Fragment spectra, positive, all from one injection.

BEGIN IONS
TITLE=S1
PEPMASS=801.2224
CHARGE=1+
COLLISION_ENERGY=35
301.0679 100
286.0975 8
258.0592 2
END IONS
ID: Ion formula C38H41O19+; adduct and structure open. A better scan would help confirm this. RT = 39.0 min

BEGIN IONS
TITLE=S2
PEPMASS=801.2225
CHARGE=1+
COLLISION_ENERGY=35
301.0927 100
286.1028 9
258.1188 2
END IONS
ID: Likely formula C38H41O19 ([M]+, ion C38H41O19+). Likely class: Flavonoids. A better scan would help confirm this. RT = 39.0 min.
Fragment ions: 301.0927: C13H17O8+
Ranked candidates for C38H41O19 [M]+: COc1cc(C=CC(=O)OCC2OC(Oc3cc4c(OC5OC(CO)C(O)C(O)C5O)cc(O)cc4[o+]c3-c3ccc(O)c(OC)c3)C(O)C(O)C2O)ccc1O (in silico) 7%; COc1cc(C=CC(=O)OCC2OC(OCC3OC(Oc4cc5c(O)cc(O)cc5[o+]c4-c4ccc(O)c(OC)c4)C(O)C(O)C3O)C(O)C(O)C2O)ccc1O (in silico) 3%; not listed 90%

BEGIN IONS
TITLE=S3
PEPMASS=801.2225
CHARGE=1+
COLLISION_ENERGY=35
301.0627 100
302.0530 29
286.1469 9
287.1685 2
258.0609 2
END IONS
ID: Ion formula C38H41O19+; adduct and structure open. A better scan would help confirm this. RT = 39.0 min

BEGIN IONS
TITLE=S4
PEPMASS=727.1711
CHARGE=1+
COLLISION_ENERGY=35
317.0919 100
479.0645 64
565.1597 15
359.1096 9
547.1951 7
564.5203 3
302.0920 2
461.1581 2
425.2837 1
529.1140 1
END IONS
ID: Ion formula C31H35O20+; adduct and structure open. A better scan would help confirm this. Some main peaks are unassigned, so the spectrum may be mixed. RT = 39.0 min

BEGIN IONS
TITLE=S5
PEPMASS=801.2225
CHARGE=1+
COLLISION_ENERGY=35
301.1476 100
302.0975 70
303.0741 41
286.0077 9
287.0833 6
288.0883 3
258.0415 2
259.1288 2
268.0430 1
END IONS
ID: Ion formula C38H41O19+; adduct and structure open. A better scan would help confirm this. RT = 39.0 min

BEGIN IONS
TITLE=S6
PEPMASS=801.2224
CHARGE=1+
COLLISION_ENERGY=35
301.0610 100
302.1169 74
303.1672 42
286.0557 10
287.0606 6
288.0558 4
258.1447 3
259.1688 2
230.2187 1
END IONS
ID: Ion formula C38H41O19+; adduct and structure open. A better scan would help confirm this. Some main peaks are unassigned, so the spectrum may be mixed. RT = 39.1 min

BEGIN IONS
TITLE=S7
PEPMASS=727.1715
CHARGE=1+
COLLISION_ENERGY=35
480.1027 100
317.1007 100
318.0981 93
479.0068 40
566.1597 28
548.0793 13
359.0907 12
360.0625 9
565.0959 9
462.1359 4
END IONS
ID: Ion formula C31H35O20+; adduct and structure open. A better scan would help confirm this. RT = 39.1 min

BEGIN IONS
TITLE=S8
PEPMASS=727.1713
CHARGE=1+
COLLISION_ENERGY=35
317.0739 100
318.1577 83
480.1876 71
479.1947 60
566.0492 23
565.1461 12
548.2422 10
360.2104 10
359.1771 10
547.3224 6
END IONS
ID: Ion formula C31H35O20+; adduct and structure open. A better scan would help confirm this. RT = 39.1 min

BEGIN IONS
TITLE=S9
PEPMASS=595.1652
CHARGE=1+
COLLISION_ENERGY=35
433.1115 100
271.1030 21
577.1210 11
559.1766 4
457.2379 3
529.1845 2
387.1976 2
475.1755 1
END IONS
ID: Tentative composition C27H31O15+. RT = 39.1 min.
Fragment ions: 433.1115: C21H21O10+ (C6H10O5 lost); 271.1030: C9H19O9+

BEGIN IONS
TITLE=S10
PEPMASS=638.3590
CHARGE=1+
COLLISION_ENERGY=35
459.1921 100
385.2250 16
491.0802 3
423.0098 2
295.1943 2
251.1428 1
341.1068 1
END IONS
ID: Ranked ion formulas (unconfirmed): C30H58NO9P2+ 0.31; C39H48N3O5+ 0.17. RT = 39.3 min

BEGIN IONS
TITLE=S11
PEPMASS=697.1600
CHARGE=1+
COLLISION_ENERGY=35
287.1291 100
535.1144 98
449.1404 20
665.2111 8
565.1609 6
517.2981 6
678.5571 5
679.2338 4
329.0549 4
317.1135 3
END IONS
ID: Likely formula C30H32O19 ([M+H]+, ion C30H33O19+). A better scan would help confirm this. RT = 39.4 min.
Fragment ions: 449.1404: C29H21O5+; 287.1291: C17H19O4+
Ranked candidates for C30H33O19 [M]+: Cyanidin 3-(6''-malonylglucoside)-5-glucoside, O=C(O)CC(=O)OCC1OC(Oc2cc3c(OC4OC(CO)C(O)C(O)C4O)cc(O)cc3[o+]c2-c2ccc(O)c(O)c2)C(O)C(O)C1O 10%; not listed 90%

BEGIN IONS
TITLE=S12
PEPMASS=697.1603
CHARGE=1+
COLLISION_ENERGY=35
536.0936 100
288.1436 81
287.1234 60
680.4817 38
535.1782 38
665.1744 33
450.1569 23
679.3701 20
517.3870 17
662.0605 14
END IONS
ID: Ion formula C30H33O19+; adduct and structure open. A better scan would help confirm this. Some main peaks are unassigned, so the spectrum may be mixed. RT = 39.4 min

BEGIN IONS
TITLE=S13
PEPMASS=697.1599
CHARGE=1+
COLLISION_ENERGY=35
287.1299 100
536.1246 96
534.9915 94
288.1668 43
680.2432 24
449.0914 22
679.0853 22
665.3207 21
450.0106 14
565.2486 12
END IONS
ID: Ion formula C30H33O19+; adduct and structure open. A better scan would help confirm this. RT = 39.5 min

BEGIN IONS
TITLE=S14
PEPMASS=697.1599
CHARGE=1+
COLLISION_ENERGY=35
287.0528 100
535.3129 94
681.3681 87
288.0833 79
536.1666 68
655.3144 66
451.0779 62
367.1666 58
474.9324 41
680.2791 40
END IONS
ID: Ion formula C30H33O19+; adduct and structure open. A better scan would help confirm this. Some main peaks are unassigned, so the spectrum may be mixed. RT = 39.5 min

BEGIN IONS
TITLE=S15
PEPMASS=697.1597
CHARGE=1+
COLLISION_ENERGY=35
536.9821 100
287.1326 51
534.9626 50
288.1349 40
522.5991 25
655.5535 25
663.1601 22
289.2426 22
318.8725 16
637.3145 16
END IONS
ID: Ion formula C30H33O19+; adduct and structure open. A better scan would help confirm this. Some main peaks are unassigned, so the spectrum may be mixed. RT = 39.5 min

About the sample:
Listed for the study as a whole: Petroselinum crispum, blank sample
Instrument: LTQ-FT (Thermo Fisher Scientific)
This injection: organism: Petroselinum crispum; treatment: greenhouse grown, 34S labeled; cultivar: Paramount
Study: LC-MS analysis of parsley
